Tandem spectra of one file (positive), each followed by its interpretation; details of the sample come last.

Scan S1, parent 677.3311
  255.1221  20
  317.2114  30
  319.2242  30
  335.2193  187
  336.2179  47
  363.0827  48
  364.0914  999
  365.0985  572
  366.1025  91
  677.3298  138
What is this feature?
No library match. No formula scored well. RT 336 s.

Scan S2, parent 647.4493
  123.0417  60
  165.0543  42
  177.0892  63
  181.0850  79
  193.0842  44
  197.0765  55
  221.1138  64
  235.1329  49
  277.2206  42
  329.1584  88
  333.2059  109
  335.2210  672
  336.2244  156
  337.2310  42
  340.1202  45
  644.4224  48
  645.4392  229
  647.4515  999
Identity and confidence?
Best ion formula, uncertain: C36H64NaO8+. This scan alone may not settle the call. (p = 0.69). RT 337 s.
Peak assignments: 165.0543: C9H9O3+; 177.0892: C9H14NaO2+; 193.0842: C9H14NaO3+; 235.1329: C14H19O3+; 329.1584: C14H26NaO7+; 333.2059: C20H29O4+; 647.4515: C36H64NaO8+ precursor

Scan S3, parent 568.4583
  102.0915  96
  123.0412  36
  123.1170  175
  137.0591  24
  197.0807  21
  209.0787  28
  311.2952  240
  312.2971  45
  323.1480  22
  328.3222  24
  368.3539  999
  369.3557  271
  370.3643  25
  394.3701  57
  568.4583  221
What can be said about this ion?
Likely formula C33H61NO6 ([M+H]+, ion C33H62NO6+). (p = 0.83). RT 338 s.
Peak assignments: 102.0915: C5H12NO+; 123.1170: C9H15+; 311.2952: C20H39O2+; 368.3539: C23H46NO2+; 394.3701: C25H48NO2+ loss of C8H14O4; 568.4583: C33H62NO6+ precursor
Candidates for C33H61NO6 [M+H]+, with the chance of each: CCCCCCCCCCCCCCCCCC(=O)OCCN1C(C)(C)CC(OC(=O)CCC(=O)O)CC1(C)C (in silico) 0.21; something else 0.79

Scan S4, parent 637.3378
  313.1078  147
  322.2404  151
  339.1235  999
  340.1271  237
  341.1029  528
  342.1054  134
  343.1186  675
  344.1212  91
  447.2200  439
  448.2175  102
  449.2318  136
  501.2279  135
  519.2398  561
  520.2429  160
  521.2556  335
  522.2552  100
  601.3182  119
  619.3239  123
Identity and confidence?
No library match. No formula scored well. Losses from the precursor: 2 H2O to 601.3182. RT 339 s.

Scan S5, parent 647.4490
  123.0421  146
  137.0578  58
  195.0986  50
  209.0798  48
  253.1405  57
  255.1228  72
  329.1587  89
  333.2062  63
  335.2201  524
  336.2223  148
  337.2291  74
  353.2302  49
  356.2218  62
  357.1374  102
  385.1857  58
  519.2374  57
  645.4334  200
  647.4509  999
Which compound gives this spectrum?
Best ion formula, uncertain: C36H64NaO8+. This scan alone may not settle the call. (p = 0.68). RT 340 s.
Peak assignments: 137.0578: C6H10NaO2+; 195.0986: C9H16NaO3+; 253.1405: C12H22NaO4+; 255.1228: C13H19O5+; 333.2062: C20H29O4+; 335.2201: C18H32NaO4+; 353.2302: C18H34NaO5+; 647.4509: C36H64NaO8+ precursor

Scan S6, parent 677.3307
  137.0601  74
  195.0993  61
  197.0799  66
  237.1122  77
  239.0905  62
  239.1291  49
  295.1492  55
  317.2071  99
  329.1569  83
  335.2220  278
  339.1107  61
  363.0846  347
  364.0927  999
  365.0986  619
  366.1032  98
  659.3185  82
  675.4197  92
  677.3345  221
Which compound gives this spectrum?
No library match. No formula scored well. RT 341 s.

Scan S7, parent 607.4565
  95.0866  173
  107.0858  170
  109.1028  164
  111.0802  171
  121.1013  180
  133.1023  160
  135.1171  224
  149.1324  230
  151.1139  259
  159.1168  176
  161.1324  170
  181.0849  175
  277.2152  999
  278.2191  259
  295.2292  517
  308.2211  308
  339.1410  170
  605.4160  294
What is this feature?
Best ion formula, uncertain: C36H63O7+. RT 343 s.

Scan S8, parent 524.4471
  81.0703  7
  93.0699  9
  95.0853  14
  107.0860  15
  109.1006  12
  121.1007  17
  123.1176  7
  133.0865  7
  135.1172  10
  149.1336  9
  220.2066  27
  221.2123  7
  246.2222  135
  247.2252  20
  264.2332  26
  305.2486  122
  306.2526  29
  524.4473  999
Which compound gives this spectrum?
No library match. Ranked ion formulas (unconfirmed): C35H58NO2+ (score 0.79, explains 66%). If C35H58NO2+: fragment formulas: 305.2486 C20H33O2+, 264.2332 C17H30NO+, 246.2222 C17H28N+, 220.2066 C15H26N+, 149.1336 C11H17+, 135.1172 C10H15+, 123.1176 C9H15+, 121.1007 C9H13+, 109.1006 C8H13+, 107.0860 C8H11+, 95.0853 C7H11+, 93.0699 C7H9+, 81.0703 C6H9+. RT 348 s.

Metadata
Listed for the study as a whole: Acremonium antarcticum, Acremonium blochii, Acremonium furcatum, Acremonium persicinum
Mass spectrometer: impact HD
Preparation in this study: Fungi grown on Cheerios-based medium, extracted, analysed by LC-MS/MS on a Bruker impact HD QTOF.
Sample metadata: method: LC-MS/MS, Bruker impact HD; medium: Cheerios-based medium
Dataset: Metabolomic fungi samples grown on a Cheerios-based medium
